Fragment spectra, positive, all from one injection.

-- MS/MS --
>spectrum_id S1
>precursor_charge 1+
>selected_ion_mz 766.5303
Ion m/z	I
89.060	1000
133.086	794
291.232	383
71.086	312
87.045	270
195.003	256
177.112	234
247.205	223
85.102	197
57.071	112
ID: [M+NH4]+ of C39H72O13; a weak lead is CCCCCCCCCc1ccc(OCCOCCOCCOCCOCCOCCOCCOCCOCCOCCOCCOCCO)cc1 or something close to it. Estimated probability 0.52. RT 8.4 min.
Fragment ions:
- 57.071 C4H9+
- 71.086 C5H11+
- 85.102 C6H13+
- 87.045 C4H7O2+
- 89.060 C4H9O2+
- 133.086 C6H13O3+
- 177.112 C8H17O4+
- 247.205 C17H27O+
- 291.232 C19H31O2+
Chance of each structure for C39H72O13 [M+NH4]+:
- CCCCCCCCCc1ccc(OCCOCCOCCOCCOCCOCCOCCOCCOCCOCCOCCOCCO)cc1: 0.33
- CCCCCCC(C)(C)c1ccc(OCCOCCOCCOCCOCCOCCOCCOCCOCCOCCOCCOCCO)cc1: 0.04
- other: 0.63

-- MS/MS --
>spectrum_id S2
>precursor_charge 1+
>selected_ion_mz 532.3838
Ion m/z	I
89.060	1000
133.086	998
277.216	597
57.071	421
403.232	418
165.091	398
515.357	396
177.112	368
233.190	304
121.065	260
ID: Likely CC(C)(C)CC(C)(C)c1ccc(OCCOCCOCCOCCOCCOCCOCCO)cc1 (C28H50O8, [M+NH4]+). Class: Benzene and substituted derivatives. Estimated probability 0.79. RT 8.2 min.
Fragment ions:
- 57.071 C4H9+ from *C(C)(C)C
- 121.065 C8H9O+
- 165.091 C10H13O2+
- 233.190 C16H25O+ from *CCOc1ccc(C(C)(C)CC(C)(C)C)cc1
- 277.216 C18H29O2+ from *CCOCCOc1ccc(C(C)(C)CC(C)(C)C)cc1
- 403.232 C20H35O8+ from *c1ccc(OCCOCCOCCOCCOCCOCCOCCO)cc1
- 515.357 C28H51O8+ (loss of NH3)
Chance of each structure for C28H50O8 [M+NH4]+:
- CC(C)(C)CC(C)(C)c1ccc(OCCOCCOCCOCCOCCOCCOCCO)cc1: 0.79
- other: 0.21

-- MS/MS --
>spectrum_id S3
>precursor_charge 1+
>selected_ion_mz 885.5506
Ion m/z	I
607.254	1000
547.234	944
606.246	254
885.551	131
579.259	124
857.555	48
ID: [M+H]+ of C55H72N4O6; a weak lead is Pheophytin-b, C=Cc1c(C)c2cc3nc(c4c5[nH]c(cc6nc(cc1[nH]2)C(C=O)=C6CC)c(C)c5C(=O)C4C(=O)OC)C(CCC(=O)OCC=C(C)CCCC(C)CCCC(C)CCCC(C)C)C3C or something close to it. Class: Tetrapyrroles and derivatives. Estimated probability 0.67. RT 8.0 min.
Fragment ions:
- 547.234 C33H31N4O4+
- 579.259 C34H35N4O5+
- 606.246 C35H34N4O6+•
- 607.254 C35H35N4O6+
- 857.555 C54H73N4O5+ (loss of CO)
- 885.551 precursor
Chance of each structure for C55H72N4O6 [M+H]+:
- Pheophytin-b, C=Cc1c(C)c2cc3nc(c4c5[nH]c(cc6nc(cc1[nH]2)C(C=O)=C6CC)c(C)c5C(=O)C4C(=O)OC)C(CCC(=O)OCC=C(C)CCCC(C)CCCC(C)CCCC(C)C)C3C: 0.67
- other: 0.33

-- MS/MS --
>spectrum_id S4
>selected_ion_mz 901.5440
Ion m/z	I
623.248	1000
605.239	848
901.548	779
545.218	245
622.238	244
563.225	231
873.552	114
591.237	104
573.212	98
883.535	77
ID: Ion formula probably C55H73N4O7+. Estimated probability 0.64. RT 8.3 min.
Fragment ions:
- 545.218 C33H29N4O4+
- 573.212 C34H29N4O5+
- 591.237 C37H35O7+
- 605.239 C35H33N4O6+
- 623.248 C35H35N4O7+
- 873.552 C54H73N4O6+ (loss of CO)
- 883.535 C55H71N4O6+ (loss of H2O)
- 901.548 precursor
Chance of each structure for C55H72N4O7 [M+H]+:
- C=CC1=C(C)C2=NC1=CC1=NC(=C(CC)C1=CO)C=c1[nH]c3c(c1C)C(=O)C(O)(C(=O)OC)C=3C1=NC(=C2)C(C)C1CCC(=O)OCC=C(C)CCCC(C)CCCC(C)CCCC(C)C: 0.50
- other: 0.50

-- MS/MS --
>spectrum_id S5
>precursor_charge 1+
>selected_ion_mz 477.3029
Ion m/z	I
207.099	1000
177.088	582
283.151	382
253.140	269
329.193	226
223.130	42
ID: No confident formula. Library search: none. RT 7.8 min.

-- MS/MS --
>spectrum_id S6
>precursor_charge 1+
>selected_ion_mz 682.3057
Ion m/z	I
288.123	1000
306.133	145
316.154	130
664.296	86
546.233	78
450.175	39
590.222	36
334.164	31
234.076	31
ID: Candidate ion formulas, none certain: C33H48NO14+ (94% of fragment height); C28H48N3O16+ (100% of fragment height). If C33H48NO14+: fragment formulas: 664.296 C33H46NO13+, 546.233 C28H36NO10+, 316.154 C18H22NO4+, 306.133 C16H20NO5+, 288.123 C16H18NO4+. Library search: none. RT 7.4 min.

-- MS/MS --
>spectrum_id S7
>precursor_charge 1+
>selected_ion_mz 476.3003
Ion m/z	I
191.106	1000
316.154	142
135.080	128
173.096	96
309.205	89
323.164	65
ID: Likely CCCCOCCOCC(O)COc1ccc(C(C)(C)c2ccc(OCC3CO3)cc2)cc1 (C27H38O6, [M+NH4]+). Class: Benzene and substituted derivatives. Estimated probability 0.77. RT 8.1 min.
Fragment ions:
- 135.080 C9H11O+
- 173.096 C12H13O+
- 191.106 C12H15O2+ from *C(C)(C)c1ccc(OCC2CO2)cc1
- 309.205 C18H29O4+ from *C(C)(C)c1ccc(OCC(O)COCCOCCCC)cc1
- 316.154 C18H22NO4+ (loss of C9H20O2)
Chance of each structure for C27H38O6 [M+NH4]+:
- CCCCOCCOCC(O)COc1ccc(C(C)(C)c2ccc(OCC3CO3)cc2)cc1: 0.77
- other: 0.23

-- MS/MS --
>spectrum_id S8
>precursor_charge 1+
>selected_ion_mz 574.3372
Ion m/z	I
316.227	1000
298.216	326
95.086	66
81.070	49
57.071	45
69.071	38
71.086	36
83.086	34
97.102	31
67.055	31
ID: Ion formula probably C32H48NO8+. Estimated probability 0.52. RT 7.0 min.
Fragment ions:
- 57.071 C4H9+
- 81.070 C6H9+
- 95.086 C7H11+
- 298.216 C20H28NO+
- 316.227 C20H30NO2+

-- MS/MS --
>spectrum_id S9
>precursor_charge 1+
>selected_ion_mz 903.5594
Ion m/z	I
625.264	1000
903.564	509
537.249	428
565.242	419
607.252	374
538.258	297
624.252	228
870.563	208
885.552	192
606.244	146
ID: [M+H]+ of C55H74N4O7; a weak lead is C=Cc1c(C)c2cc3nc(c4c5nc(cc6[nH]c(cc1[nH]2)c(C)c6CC)C(C)=C5C(=O)OC4(O)C(=O)OC)C(CCC(=O)OCC=C(C)CCCC(C)CCCC(C)CCCC(C)C)C3C or something close to it. Class: Tetrapyrroles and derivatives. Estimated probability 0.61. RT 8.1 min.
Fragment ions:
- 537.249 C32H33N4O4+
- 565.242 C33H33N4O5+
- 606.244 C35H34N4O6+•
- 607.252 C35H35N4O6+
- 625.264 C35H37N4O7+
- 885.552 C55H73N4O6+ (loss of H2O)
- 903.564 precursor
Chance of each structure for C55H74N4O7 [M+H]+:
- C=Cc1c(C)c2cc3nc(c4c5nc(cc6[nH]c(cc1[nH]2)c(C)c6CC)C(C)=C5C(=O)OC4(O)C(=O)OC)C(CCC(=O)OCC=C(C)CCCC(C)CCCC(C)CCCC(C)C)C3C: 0.61
- other: 0.39

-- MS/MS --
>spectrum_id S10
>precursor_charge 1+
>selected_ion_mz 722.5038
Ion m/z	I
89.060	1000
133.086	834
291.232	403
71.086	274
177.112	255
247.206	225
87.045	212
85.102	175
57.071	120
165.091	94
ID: [M+NH4]+ of C37H68O12; a weak lead is CCCCCCCCCc1ccc(OCCOCCOCCOCCOCCOCCOCCOCCOCCOCCOCCO)cc1 or something close to it. Class: Phenol ethers. Estimated probability 0.53. RT 8.4 min.
Fragment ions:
- 57.071 C4H9+
- 71.086 C5H11+
- 85.102 C6H13+
- 87.045 C4H7O2+
- 89.060 C4H9O2+
- 133.086 C6H13O3+
- 165.091 C10H13O2+
- 177.112 C8H17O4+
- 247.206 C17H27O+
- 291.232 C19H31O2+
Chance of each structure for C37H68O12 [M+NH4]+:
- CCCCCCCCCc1ccc(OCCOCCOCCOCCOCCOCCOCCOCCOCCOCCOCCO)cc1: 0.37
- CCCCCCC(C)(C)c1ccc(OCCOCCOCCOCCOCCOCCOCCOCCOCCOCCOCCO)cc1: 0.11
- CCC(C)CCC(CC)c1ccc(OCCOCCOCCOCCOCCOCCOCCOCCOCCOCCOCCO)cc1: 0.06
- other: 0.46

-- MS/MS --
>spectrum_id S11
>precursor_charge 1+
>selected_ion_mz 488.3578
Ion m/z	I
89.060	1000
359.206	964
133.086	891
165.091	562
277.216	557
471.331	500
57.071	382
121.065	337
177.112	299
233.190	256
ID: Likely CC(C)(C)CC(C)(C)c1ccc(OCCOCCOCCOCCOCCOCCO)cc1 (C26H46O7, [M+NH4]+). Class: Benzene and substituted derivatives. Estimated probability 0.78. RT 8.2 min.
Fragment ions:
- 57.071 C4H9+ from *C(C)(C)C
- 121.065 C8H9O+
- 165.091 C10H13O2+
- 233.190 C16H25O+ from *CCOc1ccc(C(C)(C)CC(C)(C)C)cc1
- 359.206 C18H31O7+ from *c1ccc(OCCOCCOCCOCCOCCOCCO)cc1
- 471.331 C26H47O7+ (loss of NH3)
Chance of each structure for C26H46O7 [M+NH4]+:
- CC(C)(C)CC(C)(C)c1ccc(OCCOCCOCCOCCOCCOCCO)cc1: 0.78
- other: 0.22

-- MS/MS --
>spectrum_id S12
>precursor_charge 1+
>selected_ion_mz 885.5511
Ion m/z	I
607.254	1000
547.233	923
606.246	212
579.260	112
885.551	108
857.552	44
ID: [M+H]+ of C55H72N4O6; a weak lead is Pheophytin-b, C=Cc1c(C)c2cc3nc(c4c5[nH]c(cc6nc(cc1[nH]2)C(C=O)=C6CC)c(C)c5C(=O)C4C(=O)OC)C(CCC(=O)OCC=C(C)CCCC(C)CCCC(C)CCCC(C)C)C3C or something close to it. Class: Tetrapyrroles and derivatives. Estimated probability 0.67. RT 7.4 min.
Fragment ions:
- 547.233 C33H31N4O4+
- 579.260 C34H35N4O5+
- 606.246 C35H34N4O6+•
- 607.254 C35H35N4O6+
- 885.551 precursor
Chance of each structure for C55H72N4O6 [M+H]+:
- Pheophytin-b, C=Cc1c(C)c2cc3nc(c4c5[nH]c(cc6nc(cc1[nH]2)C(C=O)=C6CC)c(C)c5C(=O)C4C(=O)OC)C(CCC(=O)OCC=C(C)CCCC(C)CCCC(C)CCCC(C)C)C3C: 0.67
- other: 0.33

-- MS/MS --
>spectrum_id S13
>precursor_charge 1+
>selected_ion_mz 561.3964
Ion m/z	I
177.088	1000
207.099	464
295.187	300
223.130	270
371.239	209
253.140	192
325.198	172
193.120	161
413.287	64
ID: Likely formula C28H58O9 ([M+Na]+, ion C28H58NaO9+). This ion alone may not settle the call. Estimated probability 0.77. RT 7.9 min.
Fragment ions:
- 371.239 C18H36NaO6+ (loss of C10H22O3)
- 413.287 C21H42NaO6+ (loss of C7H16O3)

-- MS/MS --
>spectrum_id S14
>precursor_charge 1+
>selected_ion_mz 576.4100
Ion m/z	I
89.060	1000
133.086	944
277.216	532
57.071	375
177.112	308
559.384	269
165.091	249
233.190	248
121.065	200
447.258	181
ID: [M+NH4]+ of C30H54O9; best candidate, uncertain: Anapoe-X-114, CC(C)(C)CC(C)(C)c1ccc(OCCOCCOCCOCCOCCOCCOCCOCCO)cc1. Estimated probability 0.54. RT 8.2 min.
Fragment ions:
- 57.071 C4H9+
- 89.060 C4H9O2+
- 121.065 C8H9O+
- 133.086 C6H13O3+
- 165.091 C10H13O2+
- 177.112 C8H17O4+
- 233.190 C16H25O+
- 277.216 C18H29O2+
- 447.258 C22H39O9+ (loss of C8H19N)
- 559.384 C30H55O9+ (loss of NH3)
Chance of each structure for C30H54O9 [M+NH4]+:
- Anapoe-X-114, CC(C)(C)CC(C)(C)c1ccc(OCCOCCOCCOCCOCCOCCOCCOCCO)cc1: 0.54
- CCCCCCCCc1ccc(OCCOCCOCCOCCOCCOCCOCCOCCO)cc1: 0.11
- other: 0.35

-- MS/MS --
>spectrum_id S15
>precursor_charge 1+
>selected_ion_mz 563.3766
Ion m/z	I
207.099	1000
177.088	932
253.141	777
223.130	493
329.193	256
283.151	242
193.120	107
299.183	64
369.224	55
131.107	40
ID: Candidate ion formulas, none certain: C27H56NaO10+ (93% of fragment height). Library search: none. RT 8.5 min.

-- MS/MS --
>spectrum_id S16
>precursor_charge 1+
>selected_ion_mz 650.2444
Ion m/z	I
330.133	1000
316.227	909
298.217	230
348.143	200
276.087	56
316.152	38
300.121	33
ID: Candidate ion formulas, none certain: C31H40NO14+ (86% of fragment height). If C31H40NO14+: fragment formulas: 348.143 C18H22NO6+, 330.133 C18H20NO5+, 316.227 C20H30NO2+, 298.217 C20H28NO+, 276.087 C14H14NO5+. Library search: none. RT 6.6 min.

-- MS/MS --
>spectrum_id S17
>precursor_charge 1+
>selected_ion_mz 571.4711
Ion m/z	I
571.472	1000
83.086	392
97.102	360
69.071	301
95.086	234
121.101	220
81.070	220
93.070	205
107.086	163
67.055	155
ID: Ion formula probably C37H63O4+. RT 8.1 min.
Fragment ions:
- 67.055 C5H7+
- 69.071 C5H9+
- 81.070 C6H9+
- 83.086 C6H11+
- 93.070 C7H9+
- 95.086 C7H11+
- 97.102 C7H13+
- 107.086 C8H11+
- 121.101 C9H13+
- 571.472 precursor

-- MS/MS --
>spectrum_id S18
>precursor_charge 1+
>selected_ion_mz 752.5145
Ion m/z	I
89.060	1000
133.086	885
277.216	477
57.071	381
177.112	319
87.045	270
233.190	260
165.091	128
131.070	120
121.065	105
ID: Likely CC(C)(C)CC(C)(C)c1ccc(OCCOCCOCCOCCOCCOCCOCCOCCOCCOCCOCCOCCO)cc1 (C38H70O13, [M+NH4]+). Class: Benzene and substituted derivatives. Estimated probability 0.74. RT 8.1 min.
Fragment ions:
- 57.071 C4H9+ from *C(C)(C)C
- 87.045 C4H7O2+
- 89.060 C4H9O2+ from *CCOCCO
- 121.065 C8H9O+
- 131.070 C6H11O3+
- 133.086 C6H13O3+ from *CCOCCOCCO
- 165.091 C10H13O2+
- 177.112 C8H17O4+ from *CCOCCOCCOCCO
- 233.190 C16H25O+ from *CCOc1ccc(C(C)(C)CC(C)(C)C)cc1
- 277.216 C18H29O2+ from *CCOCCOc1ccc(C(C)(C)CC(C)(C)C)cc1
Chance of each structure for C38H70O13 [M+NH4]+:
- CC(C)(C)CC(C)(C)c1ccc(OCCOCCOCCOCCOCCOCCOCCOCCOCCOCCOCCOCCO)cc1: 0.74
- CCCCCCCCc1ccc(OCCOCCOCCOCCOCCOCCOCCOCCOCCOCCOCCOCCO)cc1: 0.04
- other: 0.22

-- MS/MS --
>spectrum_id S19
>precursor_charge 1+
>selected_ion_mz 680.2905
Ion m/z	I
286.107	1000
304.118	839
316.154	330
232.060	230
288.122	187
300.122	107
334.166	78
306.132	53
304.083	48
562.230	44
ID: Ion formula probably C33H46NO14+. Estimated probability 0.80. RT 6.9 min.
Fragment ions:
- 232.060 C12H10NO4+
- 286.107 C16H16NO4+
- 288.122 C16H18NO4+
- 300.122 C17H18NO4+
- 304.083 C15H14NO6+
- 304.118 C16H18NO5+
- 306.132 C16H20NO5+
- 316.154 C18H22NO4+
- 334.166 C18H24NO5+
- 562.230 C28H36NO11+ (loss of C5H10O3)

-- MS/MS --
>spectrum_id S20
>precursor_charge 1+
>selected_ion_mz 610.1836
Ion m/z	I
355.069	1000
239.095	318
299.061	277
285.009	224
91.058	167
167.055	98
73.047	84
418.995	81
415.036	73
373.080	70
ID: Likely siloxane background ion. Estimated probability 0.95. RT 8.0 min.

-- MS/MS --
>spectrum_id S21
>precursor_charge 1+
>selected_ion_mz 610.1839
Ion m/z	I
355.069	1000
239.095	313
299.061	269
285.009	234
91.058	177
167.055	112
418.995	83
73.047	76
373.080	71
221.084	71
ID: Likely siloxane background ion. Estimated probability 0.95. RT 8.4 min.

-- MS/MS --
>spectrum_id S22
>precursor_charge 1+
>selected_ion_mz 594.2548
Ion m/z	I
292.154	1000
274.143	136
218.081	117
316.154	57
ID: Ion formula probably C29H40NO12+. This ion alone may not settle the call. Estimated probability 0.66. RT 6.5 min.
Fragment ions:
- 218.081 C12H12NO3+
- 274.143 C16H20NO3+
- 292.154 C16H22NO4+
- 316.154 C18H22NO4+

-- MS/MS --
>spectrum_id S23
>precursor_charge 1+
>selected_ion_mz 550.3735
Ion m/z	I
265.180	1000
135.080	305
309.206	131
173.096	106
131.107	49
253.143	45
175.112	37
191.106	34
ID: [M+NH4]+ of C31H48O7; best candidate, uncertain: CCCCOCCOCC(O)COc1ccc(C(C)(C)c2ccc(OCC(O)COCCCC)cc2)cc1. Class: Benzene and substituted derivatives. Estimated probability 0.65. RT 8.4 min.
Fragment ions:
- 131.107 C7H15O2+
- 135.080 C9H11O+
- 173.096 C12H13O+
- 253.143 C14H21O4+
- 265.180 C16H25O3+
- 309.206 C18H29O4+
Chance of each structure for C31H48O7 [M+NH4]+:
- CCCCOCCOCC(O)COc1ccc(C(C)(C)c2ccc(OCC(O)COCCCC)cc2)cc1: 0.65
- CC(C)COCCOCC(O)COc1ccc(C(C)(C)c2ccc(OCC(O)COCC(C)C)cc2)cc1 (in silico): 0.03
- other: 0.32

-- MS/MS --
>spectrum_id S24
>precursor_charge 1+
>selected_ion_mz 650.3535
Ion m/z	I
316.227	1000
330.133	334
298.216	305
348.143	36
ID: Ion formula probably C34H52NO11+. This ion alone may not settle the call. Estimated probability 0.75. RT 6.5 min.
Fragment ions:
- 298.216 C20H28NO+
- 316.227 C20H30NO2+
- 330.133 C18H20NO5+

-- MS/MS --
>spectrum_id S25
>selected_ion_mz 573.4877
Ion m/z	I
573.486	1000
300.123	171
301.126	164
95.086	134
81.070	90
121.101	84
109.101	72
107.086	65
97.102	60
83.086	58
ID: The ion is C37H65O4+. Class: Glycerolipids. A better scan would help confirm this. Estimated probability 0.96. RT 6.3 min.
Fragment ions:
- 81.070 C6H9+
- 83.086 C6H11+
- 95.086 C7H11+
- 97.102 C7H13+
- 107.086 C8H11+
- 109.101 C8H13+
- 121.101 C9H13+
- 573.486 precursor

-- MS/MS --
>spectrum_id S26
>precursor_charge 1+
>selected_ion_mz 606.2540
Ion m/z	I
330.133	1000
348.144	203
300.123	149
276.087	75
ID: Ion formula probably C30H40NO12+. Estimated probability 0.73. RT 7.3 min.
Fragment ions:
- 276.087 C14H14NO5+
- 300.123 C17H18NO4+
- 330.133 C18H20NO5+
- 348.144 C18H22NO6+
Chance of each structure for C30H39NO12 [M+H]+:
- C=CC1C(OC2(CO)OC(CO)C34OC(CCCO)=c5[nH]ccc5=C3CCC2(O)C4O)CC=C(C(=O)OC)C1CC(=O)O: 0.26
- other: 0.74

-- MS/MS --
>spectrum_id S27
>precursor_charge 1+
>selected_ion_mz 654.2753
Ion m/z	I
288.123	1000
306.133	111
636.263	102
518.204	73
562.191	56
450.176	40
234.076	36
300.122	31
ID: Ion formula probably C31H44NO14+. This ion alone may not settle the call. Estimated probability 0.81. RT 6.7 min.
Fragment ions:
- 288.123 C16H18NO4+
- 306.133 C16H20NO5+
- 450.176 C22H28NO9+
- 518.204 C26H32NO10+ (loss of C5H12O4)
- 636.263 C31H42NO13+ (loss of H2O)

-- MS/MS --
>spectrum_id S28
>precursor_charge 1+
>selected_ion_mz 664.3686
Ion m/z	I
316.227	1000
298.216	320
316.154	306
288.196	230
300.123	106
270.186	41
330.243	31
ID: Candidate ion formulas, none certain: C35H54NO11+ (96% of fragment height). The first would be C35H50O11 as [M+NH4]+. If C35H54NO11+: main product ions: 316.227 C20H30NO2+, 316.154 C18H22NO4+, 300.123 C17H18NO4+, 298.216 C20H28NO+, 288.196 C18H26NO2+, 270.186 C18H24NO+. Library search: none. RT 6.8 min.

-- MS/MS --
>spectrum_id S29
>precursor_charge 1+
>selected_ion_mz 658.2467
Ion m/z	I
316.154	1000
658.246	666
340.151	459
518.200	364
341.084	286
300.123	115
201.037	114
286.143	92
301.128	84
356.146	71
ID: Candidate ion formulas, none certain: C31H41NNaO13+ (79% of fragment height). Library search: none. RT 7.0 min.

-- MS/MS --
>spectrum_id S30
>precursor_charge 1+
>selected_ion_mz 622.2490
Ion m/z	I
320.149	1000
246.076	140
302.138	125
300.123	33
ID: Ion formula probably C30H40NO13+. Estimated probability 0.60. RT 6.9 min.
Fragment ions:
- 246.076 C13H12NO4+
- 302.138 C17H20NO4+
- 320.149 C17H22NO5+

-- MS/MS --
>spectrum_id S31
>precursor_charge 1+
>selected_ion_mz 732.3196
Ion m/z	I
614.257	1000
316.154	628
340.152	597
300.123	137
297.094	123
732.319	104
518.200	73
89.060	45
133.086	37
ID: Candidate ion formulas, none certain: C35H51NNaO14+ (97% of fragment height). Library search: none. RT 7.7 min.

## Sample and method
Sample origin: Ptelea trifoliata
Mass spectrometer: Orbitrap Fusion
Study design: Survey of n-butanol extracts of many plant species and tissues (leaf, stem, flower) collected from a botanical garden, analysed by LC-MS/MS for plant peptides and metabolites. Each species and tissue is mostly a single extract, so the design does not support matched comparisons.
Material: flower
Setting: botanical garden, adult live plants
Study: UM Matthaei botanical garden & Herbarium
